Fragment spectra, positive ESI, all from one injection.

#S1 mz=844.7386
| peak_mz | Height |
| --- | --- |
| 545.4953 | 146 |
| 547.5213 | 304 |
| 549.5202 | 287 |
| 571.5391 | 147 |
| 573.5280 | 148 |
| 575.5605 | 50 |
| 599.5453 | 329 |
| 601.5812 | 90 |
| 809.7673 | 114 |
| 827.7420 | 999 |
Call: Composition C53H98NO6+; not identified further. This scan alone may not settle the call. It comes off at 1613 s.

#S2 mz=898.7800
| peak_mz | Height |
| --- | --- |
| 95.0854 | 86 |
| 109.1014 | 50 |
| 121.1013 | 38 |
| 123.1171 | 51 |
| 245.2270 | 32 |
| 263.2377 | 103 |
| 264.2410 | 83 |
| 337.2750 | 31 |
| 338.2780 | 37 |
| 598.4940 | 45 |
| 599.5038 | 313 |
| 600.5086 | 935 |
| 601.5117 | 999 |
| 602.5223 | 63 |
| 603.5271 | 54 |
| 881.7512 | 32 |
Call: Composition C57H102NO6+; not identified further. What was isolated is the M+2 isotope of that ion. (p = 0.95). It comes off at 1613 s.

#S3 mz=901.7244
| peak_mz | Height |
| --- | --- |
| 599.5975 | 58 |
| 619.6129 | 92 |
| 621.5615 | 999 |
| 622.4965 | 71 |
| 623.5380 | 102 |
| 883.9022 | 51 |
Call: Tentative composition C57H98NaO6+. It comes off at 1614 s.

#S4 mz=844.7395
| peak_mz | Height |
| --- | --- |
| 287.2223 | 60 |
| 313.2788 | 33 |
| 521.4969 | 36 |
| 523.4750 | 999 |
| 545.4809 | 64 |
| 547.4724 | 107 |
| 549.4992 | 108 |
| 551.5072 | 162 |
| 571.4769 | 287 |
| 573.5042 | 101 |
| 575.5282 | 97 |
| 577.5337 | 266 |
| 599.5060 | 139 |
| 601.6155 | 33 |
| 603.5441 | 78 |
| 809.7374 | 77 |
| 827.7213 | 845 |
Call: Composition C53H98NO6+; not identified further. This scan alone may not settle the call. It comes off at 1626 s.

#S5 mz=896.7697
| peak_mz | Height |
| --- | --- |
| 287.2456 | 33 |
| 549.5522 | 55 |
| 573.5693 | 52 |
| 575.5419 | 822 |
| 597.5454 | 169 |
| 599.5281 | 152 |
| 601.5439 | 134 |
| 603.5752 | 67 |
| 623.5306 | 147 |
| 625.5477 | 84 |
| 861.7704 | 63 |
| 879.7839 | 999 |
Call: Fragment formulas: 597.5454 C37H73O5+, 575.5419 C38H71O3+. Composition C57H102NO6+; not identified further. Class: Glycerolipids. (p = 0.94). It comes off at 1628 s.

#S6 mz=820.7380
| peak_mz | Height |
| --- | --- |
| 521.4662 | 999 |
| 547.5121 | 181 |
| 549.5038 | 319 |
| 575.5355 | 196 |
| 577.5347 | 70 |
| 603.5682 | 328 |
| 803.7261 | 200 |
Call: Main product ions: 603.5682 C40H75O3+, 547.5121 C36H67O3+. Tentative composition C51H98NO6+. It comes off at 1630 s.

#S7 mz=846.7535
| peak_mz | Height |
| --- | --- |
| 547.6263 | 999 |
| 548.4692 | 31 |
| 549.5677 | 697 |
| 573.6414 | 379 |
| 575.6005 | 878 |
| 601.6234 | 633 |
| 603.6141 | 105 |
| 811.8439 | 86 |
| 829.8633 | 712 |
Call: Composition C53H100NO6+; not identified further. This scan alone may not settle the call. It comes off at 1632 s.

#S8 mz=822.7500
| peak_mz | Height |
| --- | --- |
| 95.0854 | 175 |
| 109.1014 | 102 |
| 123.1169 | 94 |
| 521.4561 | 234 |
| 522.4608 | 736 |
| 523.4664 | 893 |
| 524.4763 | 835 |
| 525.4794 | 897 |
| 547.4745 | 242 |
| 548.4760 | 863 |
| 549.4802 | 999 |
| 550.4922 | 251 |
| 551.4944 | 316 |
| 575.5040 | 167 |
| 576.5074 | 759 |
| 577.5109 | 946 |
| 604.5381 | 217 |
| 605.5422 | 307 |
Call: Fragments: 521.4561 C33H61O4+, 109.1014 C8H13+, 95.0854 C7H11+. Tentative composition C51H100NO6+. It comes off at 1634 s.

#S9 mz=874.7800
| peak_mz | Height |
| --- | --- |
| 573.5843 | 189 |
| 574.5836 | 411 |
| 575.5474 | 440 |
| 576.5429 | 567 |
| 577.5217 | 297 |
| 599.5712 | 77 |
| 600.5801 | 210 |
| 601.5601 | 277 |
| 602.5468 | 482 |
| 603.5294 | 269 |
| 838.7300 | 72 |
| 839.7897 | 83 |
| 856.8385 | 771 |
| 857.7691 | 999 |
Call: Tentative composition C55H104NO6+. This scan alone may not settle the call. It comes off at 1636 s.

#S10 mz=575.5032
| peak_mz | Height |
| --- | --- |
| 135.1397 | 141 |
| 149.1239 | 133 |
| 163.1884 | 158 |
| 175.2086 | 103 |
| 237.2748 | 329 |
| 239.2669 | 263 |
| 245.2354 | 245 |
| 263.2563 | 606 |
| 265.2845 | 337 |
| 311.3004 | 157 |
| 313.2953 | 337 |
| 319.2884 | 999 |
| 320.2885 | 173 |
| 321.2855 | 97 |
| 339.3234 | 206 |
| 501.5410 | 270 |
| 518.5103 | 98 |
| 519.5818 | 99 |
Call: Composition C37H67O4+; not identified further. This scan alone may not settle the call. It comes off at 1637 s.

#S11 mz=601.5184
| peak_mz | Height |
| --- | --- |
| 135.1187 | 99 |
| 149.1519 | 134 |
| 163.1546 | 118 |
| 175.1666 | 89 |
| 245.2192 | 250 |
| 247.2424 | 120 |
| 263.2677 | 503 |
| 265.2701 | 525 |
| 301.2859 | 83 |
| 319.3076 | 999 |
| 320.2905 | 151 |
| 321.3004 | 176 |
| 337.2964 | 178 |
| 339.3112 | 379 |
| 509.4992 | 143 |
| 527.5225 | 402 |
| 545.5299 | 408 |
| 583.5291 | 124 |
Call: Tentative composition C39H69O4+. This scan alone may not settle the call. It comes off at 1637 s.

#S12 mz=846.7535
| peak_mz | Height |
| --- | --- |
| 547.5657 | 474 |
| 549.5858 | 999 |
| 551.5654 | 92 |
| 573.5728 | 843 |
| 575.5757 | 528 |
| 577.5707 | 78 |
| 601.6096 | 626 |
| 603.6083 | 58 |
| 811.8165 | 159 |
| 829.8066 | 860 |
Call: Tentative composition C53H100NO6+. It comes off at 1640 s.

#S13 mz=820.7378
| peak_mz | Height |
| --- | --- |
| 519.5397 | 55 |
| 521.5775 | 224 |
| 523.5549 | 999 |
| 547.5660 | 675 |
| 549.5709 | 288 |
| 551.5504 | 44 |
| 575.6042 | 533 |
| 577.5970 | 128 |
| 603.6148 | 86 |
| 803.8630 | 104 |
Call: Tentative composition C51H98NO6+. This scan alone may not settle the call. It comes off at 1641 s.

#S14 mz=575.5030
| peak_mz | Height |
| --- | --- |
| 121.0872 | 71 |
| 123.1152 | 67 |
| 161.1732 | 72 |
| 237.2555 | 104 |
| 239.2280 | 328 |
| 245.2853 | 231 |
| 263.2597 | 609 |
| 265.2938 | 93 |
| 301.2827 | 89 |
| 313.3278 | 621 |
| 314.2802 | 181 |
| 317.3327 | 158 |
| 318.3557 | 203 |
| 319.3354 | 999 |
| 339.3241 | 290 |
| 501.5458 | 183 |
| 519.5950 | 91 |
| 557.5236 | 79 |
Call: Composition C37H67O4+; not identified further. This scan alone may not settle the call. It comes off at 1647 s.

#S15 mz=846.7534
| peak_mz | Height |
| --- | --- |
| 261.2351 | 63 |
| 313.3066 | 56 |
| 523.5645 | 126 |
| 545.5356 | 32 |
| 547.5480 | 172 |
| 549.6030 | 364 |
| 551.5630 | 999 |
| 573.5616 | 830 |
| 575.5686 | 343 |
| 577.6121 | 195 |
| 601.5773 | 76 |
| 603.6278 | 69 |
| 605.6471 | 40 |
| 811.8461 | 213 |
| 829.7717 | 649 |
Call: Composition C53H100NO6+; not identified further. Class: Glycerolipids. This scan alone may not settle the call. (p = 0.97). It comes off at 1651 s.

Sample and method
Mass spectrometer: LTQ Velos ETD
Run details: method: LC-MS/MS lipidomics, positive mode; run type: pooled QC
Data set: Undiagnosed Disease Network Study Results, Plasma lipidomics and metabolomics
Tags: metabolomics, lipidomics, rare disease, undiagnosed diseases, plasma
